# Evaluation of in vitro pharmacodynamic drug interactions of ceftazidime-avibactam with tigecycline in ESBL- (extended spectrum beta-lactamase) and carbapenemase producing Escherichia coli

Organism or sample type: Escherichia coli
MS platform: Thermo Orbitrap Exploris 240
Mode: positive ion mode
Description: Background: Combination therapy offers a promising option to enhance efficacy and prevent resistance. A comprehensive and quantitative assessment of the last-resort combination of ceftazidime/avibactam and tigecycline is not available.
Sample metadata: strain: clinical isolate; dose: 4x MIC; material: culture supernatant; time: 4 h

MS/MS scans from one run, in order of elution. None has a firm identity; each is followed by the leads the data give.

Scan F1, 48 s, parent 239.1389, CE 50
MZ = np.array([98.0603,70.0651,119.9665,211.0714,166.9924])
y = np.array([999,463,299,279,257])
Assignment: Best ion formula, uncertain: C12H19N2O3+.
Peak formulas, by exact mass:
- 98.0603 C5H8NO+ loss of C7H11NO2
- 70.0651 C4H8N+ loss of C8H11NO3

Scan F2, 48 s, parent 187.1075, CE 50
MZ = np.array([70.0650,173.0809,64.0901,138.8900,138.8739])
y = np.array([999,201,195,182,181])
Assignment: C8H15N2O3+; most likely C8H14N2O3 as [M+H]+. No structure assigned.
Peak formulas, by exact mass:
- 70.0650 C4H8N+ loss of C4H7NO3
Ranked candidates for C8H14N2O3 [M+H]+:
- Alanyl-proline, CC(N)C(=O)N1CCCC1C(=O)O: 25%
- Methyl prolylglycinate, COC(=O)CNC(=O)C1CCCN1: 4%
- other: 71%

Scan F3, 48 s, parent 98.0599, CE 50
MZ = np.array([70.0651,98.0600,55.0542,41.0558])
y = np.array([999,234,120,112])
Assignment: Composition C5H8NO+; not identified further.
Peak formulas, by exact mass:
- 98.0600 C5H8NO+ precursor
- 70.0651 C4H8N+ loss of CO
- 55.0542 C4H7+ loss of HNCO
Ranked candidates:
- Proline, O=C(O)C1CCCN1 as [M+H-H2O]+: 26%
- 1-azabicyclo[2.1.1]hexan-3-one, O=C1CN2CC1C2 as [M+H]+: 3%
- other: 71%

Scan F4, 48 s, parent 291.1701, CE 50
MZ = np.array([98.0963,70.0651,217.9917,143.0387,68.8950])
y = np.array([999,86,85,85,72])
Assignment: C16H23N2O3+; most likely C16H22N2O3 as [M+H]+. No structure assigned.
Peak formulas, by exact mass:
- 98.0963 C6H12N+ loss of C10H11NO3
- 70.0651 C4H8N+
Ranked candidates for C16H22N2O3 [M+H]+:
- ethyl piperidinoacetylaminobenzoate, CCOC(=O)c1ccc(NC(=O)CN2CCCCC2)cc1: 49%
- other: 51%

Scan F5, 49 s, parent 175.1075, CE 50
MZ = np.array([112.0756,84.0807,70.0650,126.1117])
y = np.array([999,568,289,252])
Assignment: C7H15N2O3+; most likely C7H14N2O3 as [M+H]+. No structure assigned.
Peak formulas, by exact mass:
- 112.0756 C6H10NO+ loss of CH5NO2
- 84.0807 C5H10N+ loss of C2H5NO3
- 70.0650 C4H8N+ loss of C3H7NO3
Ranked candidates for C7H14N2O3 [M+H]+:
- N-epsilon-Formyl-L-lysine, NC(CCCCNC=O)C(=O)O: 28%
- other: 72%

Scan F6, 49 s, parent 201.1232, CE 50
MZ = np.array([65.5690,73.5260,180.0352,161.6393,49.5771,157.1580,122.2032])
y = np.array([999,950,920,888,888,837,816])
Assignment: Composition C9H17N2O3+; not identified further. This ion alone may not settle the call. Much of the strong signal is not assigned to this ion.

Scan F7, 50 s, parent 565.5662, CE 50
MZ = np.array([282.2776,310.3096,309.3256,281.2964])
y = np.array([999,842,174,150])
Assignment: Composition C36H73N2O2+; not identified further.

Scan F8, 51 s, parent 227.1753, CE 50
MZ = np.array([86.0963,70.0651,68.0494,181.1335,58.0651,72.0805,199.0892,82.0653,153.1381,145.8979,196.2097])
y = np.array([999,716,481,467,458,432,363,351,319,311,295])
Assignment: Best ion formula, uncertain: C12H23N2O2+. The spectrum may be mixed.
Peak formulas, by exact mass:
- 181.1335 C10H17N2O+ loss of C2H6O
- 153.1381 C9H17N2+ loss of C3H6O2
- 86.0963 C5H12N+ loss of C7H11NO2
- 82.0653 C5H8N+ loss of C7H15NO2
- 72.0805 C4H10N+ loss of C8H13NO2
- 70.0651 C4H8N+ loss of C8H15NO2
- 68.0494 C4H6N+ loss of C8H17NO2
- 58.0651 C3H8N+ loss of C9H15NO2
